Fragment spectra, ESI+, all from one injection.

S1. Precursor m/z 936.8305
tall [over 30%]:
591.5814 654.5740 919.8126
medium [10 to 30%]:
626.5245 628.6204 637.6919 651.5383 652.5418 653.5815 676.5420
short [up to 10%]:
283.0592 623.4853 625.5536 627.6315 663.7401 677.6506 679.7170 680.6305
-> Ion formula probably C61H110NO5+. Retention 4228 s.
Fragment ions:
  591.5814 C43H75+
  625.5536 C42H73O3+
  626.5245 C41H70O4+•
  628.6204 C39H82NO4+
  653.5815 C44H77O3+
  654.5740 C43H76NO3+
  680.6305 C46H82NO2+

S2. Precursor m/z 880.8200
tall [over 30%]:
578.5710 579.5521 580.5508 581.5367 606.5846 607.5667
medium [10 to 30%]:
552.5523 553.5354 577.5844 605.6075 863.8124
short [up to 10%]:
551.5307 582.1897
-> Ion formula probably C55H108NO6+. The selected precursor is its M+2 isotope peak. Retention 4228 s.

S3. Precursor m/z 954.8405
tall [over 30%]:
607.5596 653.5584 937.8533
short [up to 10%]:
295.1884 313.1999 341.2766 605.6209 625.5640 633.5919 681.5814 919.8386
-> Composition C61H112NO6+; not identified further. Retention 4230 s.

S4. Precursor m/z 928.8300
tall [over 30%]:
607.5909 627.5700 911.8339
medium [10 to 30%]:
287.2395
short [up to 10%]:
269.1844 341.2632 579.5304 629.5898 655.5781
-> Ion formula probably C59H110NO6+. Retention 4231 s.

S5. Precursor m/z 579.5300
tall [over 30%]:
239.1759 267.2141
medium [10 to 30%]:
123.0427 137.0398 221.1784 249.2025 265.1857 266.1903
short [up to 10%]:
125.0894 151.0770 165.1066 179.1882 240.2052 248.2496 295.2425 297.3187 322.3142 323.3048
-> Composition C37H71O4+; not identified further. A better scan would help confirm this. Retention 4233 s.

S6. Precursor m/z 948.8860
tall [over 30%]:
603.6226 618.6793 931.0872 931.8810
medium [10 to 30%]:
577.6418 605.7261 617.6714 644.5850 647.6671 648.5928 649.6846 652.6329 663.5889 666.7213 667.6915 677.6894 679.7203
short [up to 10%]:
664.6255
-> Ion formula probably C60H118NO6+. Retention 4240 s.

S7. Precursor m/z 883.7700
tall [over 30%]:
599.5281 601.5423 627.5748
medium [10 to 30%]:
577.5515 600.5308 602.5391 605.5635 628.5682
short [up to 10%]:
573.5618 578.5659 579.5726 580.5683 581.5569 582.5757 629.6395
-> Ion formula probably C55H104NaO6+. A better scan would help confirm this. Retention 4242 s.

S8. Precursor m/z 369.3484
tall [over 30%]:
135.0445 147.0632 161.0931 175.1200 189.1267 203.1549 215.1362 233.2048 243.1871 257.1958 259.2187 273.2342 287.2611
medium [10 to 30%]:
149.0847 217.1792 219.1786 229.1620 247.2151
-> Composition C27H45+; not identified further. A better scan would help confirm this. Some main peaks are unassigned, so the spectrum may be mixed. Retention 4245 s.

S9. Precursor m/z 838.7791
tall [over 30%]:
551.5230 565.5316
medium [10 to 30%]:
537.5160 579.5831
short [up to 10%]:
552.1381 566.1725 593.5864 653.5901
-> Composition C52H104NO6+; not identified further. A better scan would help confirm this. Retention 4247 s.

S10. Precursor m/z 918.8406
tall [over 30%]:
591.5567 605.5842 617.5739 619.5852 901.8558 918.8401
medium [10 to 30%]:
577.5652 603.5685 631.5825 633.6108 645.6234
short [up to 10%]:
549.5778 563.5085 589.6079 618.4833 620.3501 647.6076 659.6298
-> Ion formula probably C58H112NO6+. Retention 4250 s.
Fragment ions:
  603.5685 C40H75O3+
  605.5842 C40H77O3+
  631.5825 C38H79O6+
  633.6108 C42H81O3+
  918.8401 C58H112NO6+ precursor

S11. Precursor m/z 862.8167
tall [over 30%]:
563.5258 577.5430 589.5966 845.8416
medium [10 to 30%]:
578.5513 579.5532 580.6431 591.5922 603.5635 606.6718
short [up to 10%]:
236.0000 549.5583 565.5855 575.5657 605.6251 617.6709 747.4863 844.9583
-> Ion formula probably C55H108NO5+. A better scan would help confirm this. Retention 4252 s.

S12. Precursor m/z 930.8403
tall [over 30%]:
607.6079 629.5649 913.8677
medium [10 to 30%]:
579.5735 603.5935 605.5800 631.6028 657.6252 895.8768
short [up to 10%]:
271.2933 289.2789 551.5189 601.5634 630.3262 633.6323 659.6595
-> Ion C59H112NO6+, likely [M+NH4]+ of C59H108O6; structure open. Retention 4254 s.

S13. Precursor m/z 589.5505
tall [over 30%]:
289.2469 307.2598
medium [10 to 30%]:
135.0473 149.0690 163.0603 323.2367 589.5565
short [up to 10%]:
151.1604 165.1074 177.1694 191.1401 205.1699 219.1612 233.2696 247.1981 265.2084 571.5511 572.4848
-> Ion formula probably C39H73O3+. A better scan would help confirm this. Retention 4255 s.
Fragment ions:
  307.2598 C20H35O2+
  589.5565 C39H73O3+ precursor

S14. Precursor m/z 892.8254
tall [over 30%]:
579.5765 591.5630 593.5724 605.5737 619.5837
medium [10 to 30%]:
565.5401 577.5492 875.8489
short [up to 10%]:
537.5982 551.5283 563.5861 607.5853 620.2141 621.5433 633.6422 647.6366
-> Ion formula probably C56H110NO6+. Retention 4265 s.

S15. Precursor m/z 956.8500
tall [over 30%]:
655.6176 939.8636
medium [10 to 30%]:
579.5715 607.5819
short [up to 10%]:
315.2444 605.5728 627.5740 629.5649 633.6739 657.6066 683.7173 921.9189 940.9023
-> Ion formula probably C61H114NO6+. A better scan would help confirm this. Retention 4266 s.

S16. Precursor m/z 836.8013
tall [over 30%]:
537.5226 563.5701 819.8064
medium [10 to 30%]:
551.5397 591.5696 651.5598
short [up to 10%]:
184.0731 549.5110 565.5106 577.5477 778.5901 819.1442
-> Ion formula probably C53H106NO5+. Retention 4268 s.
Fragment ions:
  537.5226 C35H69O3+
  563.5701 C38H75O2+
  591.5696 C39H75O3+

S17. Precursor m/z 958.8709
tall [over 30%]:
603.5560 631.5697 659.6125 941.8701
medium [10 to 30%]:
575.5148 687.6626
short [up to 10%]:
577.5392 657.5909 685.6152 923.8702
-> Ion formula probably C61H116NO6+. Retention 4270 s.
Fragment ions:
  603.5560 C39H73NO3+•
  659.6125 C40H83O6+
  687.6626 C46H87O3+
  941.8701 C61H115NO5+•

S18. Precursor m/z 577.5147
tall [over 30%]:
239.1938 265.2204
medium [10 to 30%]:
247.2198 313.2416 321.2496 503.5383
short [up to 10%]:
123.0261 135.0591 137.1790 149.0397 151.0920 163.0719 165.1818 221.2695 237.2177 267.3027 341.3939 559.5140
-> Composition C37H69O4+; not identified further. A better scan would help confirm this. Retention 4271 s.

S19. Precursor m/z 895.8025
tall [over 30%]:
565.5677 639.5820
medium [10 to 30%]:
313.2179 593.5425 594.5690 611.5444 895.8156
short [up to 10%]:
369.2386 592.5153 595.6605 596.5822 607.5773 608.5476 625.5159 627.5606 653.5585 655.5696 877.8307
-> Ion C59H107O5+, likely [M+H]+ of C59H106O5; structure open. Class: Glycerolipids. A better scan would help confirm this. Retention 4273 s.
Fragment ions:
  369.2386 C24H33O3+
  565.5677 C41H73+
  594.5690 C42H74O+•
  607.5773 C43H75O+
  625.5159 C41H69O4+

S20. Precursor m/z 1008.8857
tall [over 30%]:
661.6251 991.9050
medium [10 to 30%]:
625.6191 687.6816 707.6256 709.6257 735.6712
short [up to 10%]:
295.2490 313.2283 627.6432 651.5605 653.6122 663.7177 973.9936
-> Ion formula probably C65H118NO6+. Retention 4274 s.

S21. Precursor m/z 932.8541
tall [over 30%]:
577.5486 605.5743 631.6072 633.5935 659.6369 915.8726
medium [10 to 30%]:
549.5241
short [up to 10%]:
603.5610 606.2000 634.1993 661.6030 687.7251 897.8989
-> Ion formula probably C59H114NO6+. Retention 4278 s.

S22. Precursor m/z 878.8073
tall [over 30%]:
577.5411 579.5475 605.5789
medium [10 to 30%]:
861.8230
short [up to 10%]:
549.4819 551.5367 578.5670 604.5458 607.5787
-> Ion formula probably C55H108NO6+. A better scan would help confirm this. Retention 4279 s.

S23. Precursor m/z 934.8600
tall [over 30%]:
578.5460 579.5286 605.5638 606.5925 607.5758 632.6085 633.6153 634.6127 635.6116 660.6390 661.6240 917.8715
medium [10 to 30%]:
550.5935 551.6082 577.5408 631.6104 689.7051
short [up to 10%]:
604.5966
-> Ion formula probably C59H114NO6+. The selected precursor is its M+2 isotope peak. Retention 4281 s.

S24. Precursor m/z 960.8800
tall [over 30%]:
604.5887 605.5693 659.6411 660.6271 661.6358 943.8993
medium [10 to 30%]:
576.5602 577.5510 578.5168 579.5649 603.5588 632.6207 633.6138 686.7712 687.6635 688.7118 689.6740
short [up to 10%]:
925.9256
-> Composition C61H116NO6+; not identified further. The selected precursor is its M+2 isotope peak. Retention 4283 s.

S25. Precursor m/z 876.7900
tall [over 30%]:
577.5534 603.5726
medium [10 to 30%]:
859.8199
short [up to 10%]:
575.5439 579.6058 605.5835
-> Ion formula probably C55H106NO6+. Retention 4284 s.
Fragment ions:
  577.5534 C38H73O3+
  605.5835 C40H77O3+

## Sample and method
Organism or sample type: Homo sapiens
MS platform: LTQ Orbitrap Velos
Study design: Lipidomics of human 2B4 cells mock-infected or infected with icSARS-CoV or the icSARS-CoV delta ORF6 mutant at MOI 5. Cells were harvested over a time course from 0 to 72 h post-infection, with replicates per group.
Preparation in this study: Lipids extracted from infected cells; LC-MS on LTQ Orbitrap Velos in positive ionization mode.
Strain: 2B4
Time: 12 h post-infection
Method: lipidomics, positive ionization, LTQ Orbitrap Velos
Material: cells
Treatment: icSARS-CoV delta ORF6 mutant infection
Dose: MOI 5
Data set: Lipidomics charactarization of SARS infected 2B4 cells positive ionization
